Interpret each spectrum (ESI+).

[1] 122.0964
m_z: 122.0964; height: 100; ion: precursor
m_z: 105.0335; height: 18
m_z: 79.0543; height: 14; ion: C6H7+
m_z: 107.0730; height: 3; ion: C7H9N+•
m_z: 94.0651; height: 2; ion: C6H8N+
m_z: 95.0491; height: 1
m_z: 80.0494; height: 1; ion: C5H6N+
Assignment: Likely formula C8H11N ([M+H]+, ion C8H12N+). Retention 6.6 min.
Chance of each structure for C8H11N [M+H]+: 41% 2,4,6-Trimethylpyridine, Cc1cc(C)nc(C)c1; 8% 3,4-Dimethylaniline, Cc1ccc(N)cc1C; 5% 2,6-Xylidine, Cc1cccc(C)c1N; 46% none of these

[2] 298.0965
m_z: 136.0619; height: 100; ion: C5H6N5+ protonated adenine
m_z: 137.0651; height: 70
m_z: 137.0589; height: 22; ion: C8H9O2+
m_z: 61.0108; height: 4; ion: C2H5S+
m_z: 163.0424; height: 2
m_z: 164.0460; height: 2
m_z: 75.0263; height: 2
m_z: 145.0319; height: 2
m_z: 146.0354; height: 1
m_z: 97.0284; height: 1
Assignment: [M+H]+ of C11H15N5O3S, probably 5'-methylthioadenosine, CSCC1OC(n2cnc3c(N)ncnc32)C(O)C1O. Retention 6.6 min.
Chance of each structure for C11H15N5O3S [M+H]+: 80% 5'-methylthioadenosine, CSCC1OC(n2cnc3c(N)ncnc32)C(O)C1O; 3% CSCC1OCC(O)(n2cnc3c(N)ncnc32)C1O; 17% none of these

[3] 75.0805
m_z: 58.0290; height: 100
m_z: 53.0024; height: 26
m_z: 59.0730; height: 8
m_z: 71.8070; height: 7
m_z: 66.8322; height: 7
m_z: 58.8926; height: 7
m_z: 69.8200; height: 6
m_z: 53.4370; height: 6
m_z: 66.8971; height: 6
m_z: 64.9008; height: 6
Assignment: Ion formula probably C4H11O+. This scan alone may not settle the call. Retention 6.6 min.

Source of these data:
Acquired on: Q Exactive HF
Run details: run type: pooled QC; method: reverse phase, positive mode, data dependent acquisition, Q Exactive HF
Study: Komagataella phaffii metabolites RP MeOH
